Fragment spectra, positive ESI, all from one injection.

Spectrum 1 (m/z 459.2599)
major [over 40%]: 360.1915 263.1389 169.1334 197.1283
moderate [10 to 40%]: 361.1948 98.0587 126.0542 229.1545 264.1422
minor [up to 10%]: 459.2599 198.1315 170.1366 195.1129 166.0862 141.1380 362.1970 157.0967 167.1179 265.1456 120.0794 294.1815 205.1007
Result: C24H35N4O5+; most likely C24H34N4O5 as [M+H]+. No structure assigned. Class: Polypeptides. This scan alone may not settle the call. (p = 0.88). Eluted at 4.9 min.
Assigned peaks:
- 98.0587 C5H8NO+
- 126.0542 C6H8NO2+
- 169.1334 C9H17N2O+
- 195.1129 C10H15N2O2+
- 197.1283 C10H17N2O2+
- 229.1545 C11H21N2O3+
- 360.1915 C19H26N3O4+
- 459.2599 precursor
Ranked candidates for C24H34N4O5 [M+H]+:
- CC(C)C(N)C(=O)N1CCCC1C(=O)N1CCCC1C(=O)NC(Cc1ccccc1)C(=O)O (in silico): 17%
- none of these: 83%

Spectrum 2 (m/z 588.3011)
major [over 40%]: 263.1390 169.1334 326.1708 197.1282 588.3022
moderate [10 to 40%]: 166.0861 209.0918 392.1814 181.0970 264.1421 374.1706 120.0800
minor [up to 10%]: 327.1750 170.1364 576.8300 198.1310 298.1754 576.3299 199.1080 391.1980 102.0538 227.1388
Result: [M+H]+ of C29H41N5O8; probably CC(C)C(NC(=O)C1CCCN1)C(=O)NC(CCC(=O)O)C(=O)N1CCCC1C(=O)NC(Cc1ccccc1)C(=O)O or a near isomer. Class: Polypeptides. (p = 0.79). Eluted at 4.9 min.
Assigned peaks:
- 166.0861 C9H12NO2+
- 169.1334 C9H17N2O+
- 181.0970 C9H13N2O2+
- 197.1282 C10H17N2O2+
- 209.0918 C10H13N2O3+
- 374.1706 C19H24N3O5+
- 588.3022 precursor
Ranked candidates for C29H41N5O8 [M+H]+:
- CC(C)C(NC(=O)C1CCCN1)C(=O)NC(CCC(=O)O)C(=O)N1CCCC1C(=O)NC(Cc1ccccc1)C(=O)O: 79%
- none of these: 21%

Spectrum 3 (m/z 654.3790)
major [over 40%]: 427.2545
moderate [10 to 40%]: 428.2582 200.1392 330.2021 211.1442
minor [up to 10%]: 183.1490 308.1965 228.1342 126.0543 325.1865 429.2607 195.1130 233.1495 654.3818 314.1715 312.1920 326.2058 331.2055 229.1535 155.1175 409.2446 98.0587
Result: [M+H]+ of C30H51N7O9; a weak lead is CCC(C)C(NC(=O)C(N)CC(N)=O)C(=O)N1CCCC1C(=O)N1CCCC1C(=O)NC(CC(C)C)C(=O)NC(C(=O)O)C(C)O or something close to it. Class: Polypeptides. (p = 0.52). Eluted at 5.0 min.
Assigned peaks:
- 126.0543 C6H8NO2+
- 183.1490 C10H19N2O+
- 200.1392 C9H18N3O2+
- 211.1442 C11H19N2O2+
- 654.3818 precursor
Ranked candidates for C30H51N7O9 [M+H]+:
- CCC(C)C(NC(=O)C(N)CC(N)=O)C(=O)N1CCCC1C(=O)N1CCCC1C(=O)NC(CC(C)C)C(=O)NC(C(=O)O)C(C)O: 37%
- CC(C)CC(NC(=O)C1CCCN1C(=O)C1CCCN1C(=O)C(CC(C)C)NC(=O)C(N)CC(N)=O)C(=O)NC(C(=O)O)C(C)O: 6%
- none of these: 57%

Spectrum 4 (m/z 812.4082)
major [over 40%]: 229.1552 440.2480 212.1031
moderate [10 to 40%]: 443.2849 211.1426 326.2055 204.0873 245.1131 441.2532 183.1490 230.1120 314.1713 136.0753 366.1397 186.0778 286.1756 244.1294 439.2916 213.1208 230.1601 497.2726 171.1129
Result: No annotation. Eluted at 5.0 min.

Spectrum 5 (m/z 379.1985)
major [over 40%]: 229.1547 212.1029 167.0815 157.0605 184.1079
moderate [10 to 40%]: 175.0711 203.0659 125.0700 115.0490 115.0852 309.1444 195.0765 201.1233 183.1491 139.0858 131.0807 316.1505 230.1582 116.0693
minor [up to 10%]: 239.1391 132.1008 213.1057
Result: Small ions: 116.0693 C5H10NO2+, 115.0852 C5H11N2O+. Eluted at 5.0 min.

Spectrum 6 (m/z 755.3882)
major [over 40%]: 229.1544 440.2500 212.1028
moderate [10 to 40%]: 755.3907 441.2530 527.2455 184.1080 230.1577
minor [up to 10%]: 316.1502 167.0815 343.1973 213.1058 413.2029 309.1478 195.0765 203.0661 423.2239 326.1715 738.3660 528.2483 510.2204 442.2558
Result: C33H55N8O12+; most likely C33H54N8O12 as [M+H]+. No structure assigned. (p = 0.86). Eluted at 5.0 min.
Assigned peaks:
- 167.0815 C8H11N2O2+
- 184.1080 C8H14N3O2+
- 195.0765 C9H11N2O3+
- 212.1028 C9H14N3O3+
- 229.1544 C11H21N2O3+
- 755.3907 precursor

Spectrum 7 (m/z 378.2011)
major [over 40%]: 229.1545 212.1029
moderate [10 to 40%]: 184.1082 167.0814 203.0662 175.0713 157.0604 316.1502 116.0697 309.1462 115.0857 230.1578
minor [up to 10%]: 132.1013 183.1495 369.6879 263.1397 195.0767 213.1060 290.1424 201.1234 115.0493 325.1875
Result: Reads as magnesium adduct ion (MgC18H30N2O5+). (p = 0.60). Eluted at 5.0 min.

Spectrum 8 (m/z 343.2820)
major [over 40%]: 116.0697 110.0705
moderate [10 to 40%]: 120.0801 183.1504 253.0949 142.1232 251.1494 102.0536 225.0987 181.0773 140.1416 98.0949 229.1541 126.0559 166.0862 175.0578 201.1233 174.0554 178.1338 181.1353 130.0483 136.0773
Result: Best ion formula, uncertain: C16H35N6O2+. This scan alone may not settle the call. (p = 0.56). Eluted at 5.1 min.
Assigned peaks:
- 98.0949 C6H12N+
- 102.0536 C4H8NO2+
- 110.0705 C5H8N3+
- 116.0697 C5H10NO2+
- 126.0559 C6H8NO2+
- 140.1416 C9H18N+
- 142.1232 C8H16NO+
- 166.0862 C9H12NO2+
- 174.0554 C10H8NO2+
- 178.1338 C10H16N3+

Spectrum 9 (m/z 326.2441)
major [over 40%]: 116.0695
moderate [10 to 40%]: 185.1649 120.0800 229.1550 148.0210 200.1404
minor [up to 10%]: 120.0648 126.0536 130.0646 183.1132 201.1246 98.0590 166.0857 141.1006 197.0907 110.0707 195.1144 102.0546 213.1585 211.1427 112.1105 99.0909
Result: Small ions: 116.0695 C5H10NO2+, 102.0546 C4H8NO2+. Tentative formulas, best first: C15H37NO4P+ (score 0.13, explains 70%). Eluted at 5.1 min.

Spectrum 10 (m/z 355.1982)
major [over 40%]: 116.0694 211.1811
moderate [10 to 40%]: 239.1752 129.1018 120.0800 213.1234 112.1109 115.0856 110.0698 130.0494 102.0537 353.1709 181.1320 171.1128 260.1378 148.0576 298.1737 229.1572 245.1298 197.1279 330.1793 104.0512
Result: Best ion formula, uncertain: C21H27N2O3+. This scan alone may not settle the call. (p = 0.72). Eluted at 5.1 min.
Assigned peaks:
- 102.0537 C4H8NO2+
- 112.1109 C7H14N+
- 115.0856 C5H11N2O+
- 116.0694 C5H10NO2+
- 129.1018 C6H13N2O+
- 130.0494 C5H8NO3+
- 171.1128 C8H15N2O2+
- 181.1320 C10H17N2O+
- 197.1279 C10H17N2O2+
- 213.1234 C10H17N2O3+
- 229.1572 C16H21O+

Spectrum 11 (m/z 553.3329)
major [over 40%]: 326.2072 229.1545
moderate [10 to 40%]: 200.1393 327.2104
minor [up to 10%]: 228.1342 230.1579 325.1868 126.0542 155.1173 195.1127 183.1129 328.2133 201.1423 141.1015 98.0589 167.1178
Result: [M+H]+ of C26H44N6O7; a weak lead is CCC(C)C(NC(=O)C(N)CC(N)=O)C(=O)N1CCCC1C(=O)N1CCCC1C(=O)NC(CC(C)C)C(=O)O or something close to it. Class: Polypeptides. This scan alone may not settle the call. (p = 0.52). Eluted at 5.1 min.
Assigned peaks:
- 200.1393 C9H18N3O2+
- 228.1342 C10H18N3O3+
- 229.1545 C11H21N2O3+
Ranked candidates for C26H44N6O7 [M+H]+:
- CCC(C)C(NC(=O)C(N)CC(N)=O)C(=O)N1CCCC1C(=O)N1CCCC1C(=O)NC(CC(C)C)C(=O)O: 30%
- CCC(C)C(NC(=O)C1CCCN1C(=O)C1CCCN1C(=O)C(NC(=O)C(N)CC(N)=O)C(C)CC)C(=O)O (in silico): 9%
- none of these: 61%

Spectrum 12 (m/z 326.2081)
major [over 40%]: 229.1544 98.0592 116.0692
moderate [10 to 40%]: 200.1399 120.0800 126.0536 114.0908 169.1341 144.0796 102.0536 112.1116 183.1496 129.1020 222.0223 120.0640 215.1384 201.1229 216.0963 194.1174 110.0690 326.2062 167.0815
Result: Best ion formula, uncertain: C16H28N3O4+. This scan alone may not settle the call. (p = 0.63). Eluted at 5.1 min.
Assigned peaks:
- 98.0592 C5H8NO+
- 102.0536 C4H8NO2+
- 110.0690 C5H8N3+
- 112.1116 C7H14N+
- 114.0908 C6H12NO+
- 116.0692 C5H10NO2+
- 120.0640 C4H10NO3+
- 126.0536 C6H8NO2+
- 129.1020 C6H13N2O+
- 144.0796 C10H10N+
- 167.0815 C8H11N2O2+
- 169.1341 C9H17N2O+
- 183.1496 C10H19N2O+
- 194.1174 C11H16NO2+
- 201.1229 C9H17N2O3+
- 215.1384 C10H19N2O3+
- 216.0963 C8H14N3O4+
- 229.1544 C11H21N2O3+
- 326.2062 precursor

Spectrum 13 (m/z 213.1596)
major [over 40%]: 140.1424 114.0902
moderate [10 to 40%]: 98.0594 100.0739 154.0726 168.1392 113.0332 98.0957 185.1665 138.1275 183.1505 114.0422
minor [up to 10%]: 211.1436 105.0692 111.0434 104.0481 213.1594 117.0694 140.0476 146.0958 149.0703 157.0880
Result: Best ion formula, uncertain: C11H21N2O2+. (p = 0.51). Eluted at 5.1 min.
Assigned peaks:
- 98.0594 C5H8NO+
- 98.0957 C6H12N+
- 100.0739 C5H10NO+
- 104.0481 C7H6N+
- 105.0692 C8H9+
- 111.0434 C6H7O2+
- 113.0332 C4H5N2O2+
- 114.0902 C6H12NO+
- 117.0694 C9H9+
- 138.1275 C9H16N+
- 140.1424 C9H18N+
- 146.0958 C10H12N+
- 168.1392 C10H18NO+
- 213.1594 precursor

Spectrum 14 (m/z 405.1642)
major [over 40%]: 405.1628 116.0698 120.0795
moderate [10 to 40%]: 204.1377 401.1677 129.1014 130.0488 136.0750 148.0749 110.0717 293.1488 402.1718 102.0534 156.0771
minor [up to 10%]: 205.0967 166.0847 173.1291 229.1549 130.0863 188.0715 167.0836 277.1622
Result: Best ion formula, uncertain: C18H26N2NaO7+. Another ion of the same compound would help confirm this. (p = 0.66). Eluted at 5.2 min.
Assigned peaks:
- 102.0534 C4H8NO2+
- 116.0698 C5H10NO2+
- 129.1014 C6H13N2O+
- 130.0488 C5H8NO3+
- 130.0863 C6H12NO2+
- 136.0750 C8H10NO+
- 148.0749 C9H10NO+
- 156.0771 C9H11NNa+
- 188.0715 C11H10NO2+
- 204.1377 C13H18NO+
- 405.1628 precursor

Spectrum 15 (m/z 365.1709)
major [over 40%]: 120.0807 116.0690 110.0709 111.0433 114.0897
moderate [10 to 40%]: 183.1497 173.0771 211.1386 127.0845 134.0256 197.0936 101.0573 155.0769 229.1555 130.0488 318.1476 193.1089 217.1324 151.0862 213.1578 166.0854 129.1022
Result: Small ions: 116.0690 C5H10NO2+. Eluted at 5.2 min.

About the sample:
Sample origin: Photorhabdus or Xenorhabdus
Acquired on: impact
Preparation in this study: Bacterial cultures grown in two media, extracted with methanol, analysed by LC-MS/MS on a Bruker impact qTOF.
Extract: methanol
Material: bacterial culture extract
Method: Bruker impact qTOF LC-MS/MS
Dataset: PhotoXeno Thai screen
Keywords: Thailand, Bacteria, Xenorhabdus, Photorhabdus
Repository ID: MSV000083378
